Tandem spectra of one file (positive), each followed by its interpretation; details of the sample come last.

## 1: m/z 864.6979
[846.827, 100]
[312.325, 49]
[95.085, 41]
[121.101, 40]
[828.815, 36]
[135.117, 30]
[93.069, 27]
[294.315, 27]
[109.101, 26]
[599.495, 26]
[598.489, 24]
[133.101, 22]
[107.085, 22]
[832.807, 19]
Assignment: Tentative composition C55H92NO6+. The selected precursor is its M+2 isotope peak. It comes off at 25.4 min.

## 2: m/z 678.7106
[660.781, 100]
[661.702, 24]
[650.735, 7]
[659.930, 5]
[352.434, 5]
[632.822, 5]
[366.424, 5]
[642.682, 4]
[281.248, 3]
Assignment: Likely inorganic or metal-containing ion. A better scan would help confirm this. It comes off at 25.4 min.

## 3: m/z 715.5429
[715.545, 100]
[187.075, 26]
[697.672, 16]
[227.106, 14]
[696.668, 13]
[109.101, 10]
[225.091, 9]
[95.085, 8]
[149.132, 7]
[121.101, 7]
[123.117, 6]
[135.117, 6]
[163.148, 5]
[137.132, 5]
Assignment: Tentative composition C51H71O2+. It comes off at 25.5 min.
Fragment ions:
95.085: C7H11+
109.101: C8H13+
121.101: C9H13+
123.117: C9H15+
135.117: C10H15+
137.132: C10H17+
149.132: C11H17+
163.148: C12H19+
187.075: C12H11O2+
225.091: C15H13O2+
227.106: C15H15O2+
715.545: C51H71O2+ (precursor)

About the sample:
Source given for the study: soil microbial community
Instrument: LTQ Orbitrap Velos Pro
Time: 10 min after wet-up
Treatment: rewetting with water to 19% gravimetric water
Method: LC-MS/MS positive mode, reversed-phase lipidomics
Material: arid grassland soil
Title: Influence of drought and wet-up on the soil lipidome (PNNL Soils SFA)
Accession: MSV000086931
